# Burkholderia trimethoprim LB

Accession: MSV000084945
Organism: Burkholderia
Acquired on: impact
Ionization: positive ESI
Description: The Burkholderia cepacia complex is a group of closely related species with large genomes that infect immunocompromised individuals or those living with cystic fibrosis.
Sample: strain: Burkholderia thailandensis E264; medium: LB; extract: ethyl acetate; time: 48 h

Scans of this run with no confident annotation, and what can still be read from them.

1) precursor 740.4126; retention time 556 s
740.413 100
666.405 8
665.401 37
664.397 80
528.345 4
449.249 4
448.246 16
Candidate ion formulas, none certain: C45H58NO8+ 0.14. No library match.

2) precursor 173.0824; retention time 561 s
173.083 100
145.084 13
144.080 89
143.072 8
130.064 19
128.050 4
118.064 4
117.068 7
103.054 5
By mass alone: 144.080 C10H10N+, 130.064 C9H8N+, 103.054 C8H7+. Often a marker: 130.064 (indole methylene); isomers are possible. No confident formula. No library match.

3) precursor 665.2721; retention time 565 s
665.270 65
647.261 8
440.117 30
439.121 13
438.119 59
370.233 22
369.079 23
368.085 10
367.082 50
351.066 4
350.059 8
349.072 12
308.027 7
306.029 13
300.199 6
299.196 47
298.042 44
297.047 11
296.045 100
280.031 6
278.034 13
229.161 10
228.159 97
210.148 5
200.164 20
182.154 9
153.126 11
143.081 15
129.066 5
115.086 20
Candidate ion formulas, none certain: C28H45N2O16+ 0.72. Assuming C28H45N2O16+: main product ions: 647.261 C28H43N2O15+, 369.079 C16H17O10+, 306.029 C6H12NO13+, 299.196 C15H27N2O4+, 296.045 C5H14NO13+, 278.034 C5H12NO12+, 228.159 C12H22NO3+, 210.148 C12H20NO2+, 200.164 C11H22NO2+, 182.154 C11H20NO+, 153.126 C10H17O+, 143.081 C6H11N2O2+, 129.066 C5H9N2O2+, 115.086 C5H11N2O+. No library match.

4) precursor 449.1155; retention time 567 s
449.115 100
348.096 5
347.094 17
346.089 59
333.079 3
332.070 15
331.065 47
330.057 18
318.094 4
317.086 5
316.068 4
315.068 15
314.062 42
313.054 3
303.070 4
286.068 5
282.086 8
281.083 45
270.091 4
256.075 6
Ion formula probably C24H21N2O5S+.
Peak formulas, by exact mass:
- 256.075 C18H10NO+
- 270.091 C19H12NO+
- 314.062 C20H12NOS+
- 318.094 C20H16NOS+
- 330.057 C20H12NO2S+
- 331.065 C20H13NO2S+•
- 333.079 C17H17O5S+
- 346.089 C21H16NO2S+
- 449.115 precursor

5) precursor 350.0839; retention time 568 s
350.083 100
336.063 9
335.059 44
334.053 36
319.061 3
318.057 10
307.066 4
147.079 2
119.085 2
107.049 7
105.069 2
C20H16NO3S+; most likely C20H15NO3S as [M+H]+. No structure assigned.
Peak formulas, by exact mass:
- 105.069 C8H9+
- 107.049 C7H7O+
- 147.079 C10H11O+
- 318.057 C19H12NO2S+ loss of CH4O
- 334.053 C19H12NO3S+ loss of CH4
- 335.059 C19H13NO3S+•
- 350.083 precursor

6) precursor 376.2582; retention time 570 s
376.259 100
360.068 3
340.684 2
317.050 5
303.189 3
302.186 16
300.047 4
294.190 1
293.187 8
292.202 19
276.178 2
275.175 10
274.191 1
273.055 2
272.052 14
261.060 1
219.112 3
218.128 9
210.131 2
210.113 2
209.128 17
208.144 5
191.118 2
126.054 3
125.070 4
[M+H]+ of C21H33N3O3; best candidate, uncertain: CC(C)(C)C(=O)Nc1cc(NC(=O)C(C)(C)C)cc(NC(=O)C(C)(C)C)c1. Likely class: Benzene and substituted derivatives.
Peak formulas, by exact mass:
- 125.070 C6H9N2O+
- 126.054 C6H8NO2+
- 191.118 C11H15N2O+
- 208.144 C11H18N3O+
- 209.128 C11H17N2O2+
- 218.128 C12H16N3O+
- 219.112 C12H15N2O2+
- 275.175 C16H23N2O2+
- 376.259 precursor
Possible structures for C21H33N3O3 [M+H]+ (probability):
- CC(C)(C)C(=O)Nc1cc(NC(=O)C(C)(C)C)cc(NC(=O)C(C)(C)C)c1 (0.54)
- not listed (0.46)

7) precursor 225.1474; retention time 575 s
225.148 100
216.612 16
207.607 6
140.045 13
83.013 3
C13H21O3+; most likely C13H20O3 as [M+H]+. No structure assigned.

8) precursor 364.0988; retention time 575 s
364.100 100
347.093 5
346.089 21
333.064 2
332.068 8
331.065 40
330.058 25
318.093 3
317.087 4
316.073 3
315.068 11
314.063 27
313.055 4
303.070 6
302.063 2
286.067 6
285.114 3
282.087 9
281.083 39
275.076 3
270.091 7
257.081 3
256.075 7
C21H18NO3S+; most likely C21H17NO3S as [M+H]+. No structure assigned.
Peak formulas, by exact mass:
- 256.075 C18H10NO+
- 281.083 C20H11NO+•
- 286.067 C19H12NS+ loss of C2H6O3
- 302.063 C19H12NOS+ loss of C2H6O2
- 303.070 C19H13NOS+•
- 313.055 C20H11NOS+•
- 314.063 C20H12NOS+ loss of CH6O2
- 318.093 C20H16NOS+ loss of CH2O2
- 330.058 C20H12NO2S+ loss of CH6O
- 331.065 C20H13NO2S+•
- 346.089 C21H16NO2S+ loss of H2O
- 364.100 precursor

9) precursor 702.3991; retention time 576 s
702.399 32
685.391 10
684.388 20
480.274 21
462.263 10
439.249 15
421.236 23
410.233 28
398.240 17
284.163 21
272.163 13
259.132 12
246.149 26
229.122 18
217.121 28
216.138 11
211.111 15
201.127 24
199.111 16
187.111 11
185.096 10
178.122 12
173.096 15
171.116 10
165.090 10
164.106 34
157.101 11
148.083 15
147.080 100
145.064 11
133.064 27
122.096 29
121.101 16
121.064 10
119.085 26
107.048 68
Mass differences fit H2O to 684.388. By mass alone: 171.116 C13H15+, 157.101 C12H13+, 122.096 C8H12N+, 121.101 C9H13+, 119.085 C9H11+. Candidate ion formulas, none certain: C42H56NO8+ 0.40. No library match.

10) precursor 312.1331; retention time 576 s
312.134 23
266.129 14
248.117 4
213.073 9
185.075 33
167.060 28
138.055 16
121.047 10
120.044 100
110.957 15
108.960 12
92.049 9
C17H18N3O3+; most likely C17H17N3O3 as [M+H]+. No structure assigned. Likely class: Benzene and substituted derivatives.
Peak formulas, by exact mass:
- 92.049 C6H6N+
- 120.044 C7H6NO+
- 167.060 C11H7N2+
- 248.117 C16H14N3+ loss of CH2O2 + H2O
- 266.129 C16H16N3O+ loss of CH2O2
- 312.134 precursor

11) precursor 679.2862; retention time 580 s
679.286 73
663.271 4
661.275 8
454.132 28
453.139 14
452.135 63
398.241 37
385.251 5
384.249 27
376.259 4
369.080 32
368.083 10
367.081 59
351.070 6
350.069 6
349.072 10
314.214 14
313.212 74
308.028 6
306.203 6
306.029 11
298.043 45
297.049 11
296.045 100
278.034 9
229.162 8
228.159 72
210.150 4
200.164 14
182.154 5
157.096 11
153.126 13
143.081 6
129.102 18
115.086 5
Candidate ion formulas, none certain: C29H47N2O16+ 0.19. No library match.

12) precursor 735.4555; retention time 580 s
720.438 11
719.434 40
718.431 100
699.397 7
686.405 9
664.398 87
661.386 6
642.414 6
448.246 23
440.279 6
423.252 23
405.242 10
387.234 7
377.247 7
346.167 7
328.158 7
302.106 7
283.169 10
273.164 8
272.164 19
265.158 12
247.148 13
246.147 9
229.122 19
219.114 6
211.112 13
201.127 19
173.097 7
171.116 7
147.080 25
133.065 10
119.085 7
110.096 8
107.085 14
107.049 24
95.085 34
Mass differences fit NH3 to 718.431. By mass alone: 171.116 C13H15+, 119.085 C9H11+, 110.096 C7H12N+, 107.085 C8H11+, 95.085 C7H11+. Candidate ion formulas, none certain: C43H63N2O8+ 0.14. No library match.

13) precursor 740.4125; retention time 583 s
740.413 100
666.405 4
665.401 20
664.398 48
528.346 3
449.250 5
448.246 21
Candidate ion formulas, none certain: C45H58NO8+ 0.16; C36H63NNaO13+ 0.09. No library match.

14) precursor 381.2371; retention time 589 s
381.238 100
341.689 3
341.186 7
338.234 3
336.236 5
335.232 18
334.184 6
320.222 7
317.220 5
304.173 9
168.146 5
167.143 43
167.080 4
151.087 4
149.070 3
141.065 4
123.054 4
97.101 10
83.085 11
Mass differences fit CH2O2 to 335.232, CH2O2 + H2O to 317.220. Candidate ion formulas, none certain: C20H33N2O5+ 0.85. The first would be C20H32N2O5 as [M+H]+. Assuming C20H33N2O5+: fragments: 335.232 C19H31N2O3+, 320.222 C19H30NO3+, 317.220 C19H29N2O2+, 167.143 C11H19O+, 167.080 C8H11N2O2+, 151.087 C8H11N2O+, 149.070 C8H9N2O+, 141.065 C6H9N2O2+, 123.054 C6H7N2O+, 97.101 C7H13+, 83.085 C6H11+. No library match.

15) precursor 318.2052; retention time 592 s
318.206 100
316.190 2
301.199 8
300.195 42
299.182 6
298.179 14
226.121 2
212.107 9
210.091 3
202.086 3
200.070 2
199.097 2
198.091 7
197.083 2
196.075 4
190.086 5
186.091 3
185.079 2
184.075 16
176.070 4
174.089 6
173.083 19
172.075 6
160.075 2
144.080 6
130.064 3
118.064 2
Mass differences fit H2O to 300.195. Candidate ion formulas, none certain: C19H28NO3+ 0.92. The first would be C19H27NO3 as [M+H]+. Assuming C19H28NO3+: main product ions: 300.195 C19H26NO2+, 202.086 C12H12NO2+, 190.086 C11H12NO2+, 186.091 C12H12NO+, 176.070 C10H10NO2+, 172.075 C11H10NO+, 160.075 C10H10NO+, 144.080 C10H10N+, 130.064 C9H8N+, 118.064 C8H8N+. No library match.

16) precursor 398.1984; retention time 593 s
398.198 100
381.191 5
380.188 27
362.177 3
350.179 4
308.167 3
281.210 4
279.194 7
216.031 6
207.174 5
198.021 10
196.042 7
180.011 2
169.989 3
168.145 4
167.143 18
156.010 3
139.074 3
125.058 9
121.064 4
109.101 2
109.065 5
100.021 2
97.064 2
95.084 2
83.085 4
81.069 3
Mass differences fit H2O to 380.188, 2 H2O to 362.177. Candidate ion formulas, none certain: C20H32NO5S+ 0.52. Assuming C20H32NO5S+: assigned ions: 380.188 C20H30NO4S+, 362.177 C20H28NO3S+, 350.179 C19H28NO3S+, 308.167 C17H26NO2S+, 281.210 C17H29O3+, 279.194 C17H27O3+, 216.031 C8H10NO4S+, 207.174 C14H23O+, 198.021 C8H8NO3S+, 196.042 C9H10NO2S+, 180.011 C8H6NO2S+, 169.989 C6H4NO3S+, 167.143 C11H19O+, 156.010 C6H6NO2S+, 139.074 C8H11O2+, 125.058 C7H9O2+, 121.064 C8H9O+, 109.101 C8H13+, 109.065 C7H9O+, 100.021 C4H6NS+, 97.064 C6H9O+, 95.084 C7H11+, 83.085 C6H11+, 81.069 C6H9+. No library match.
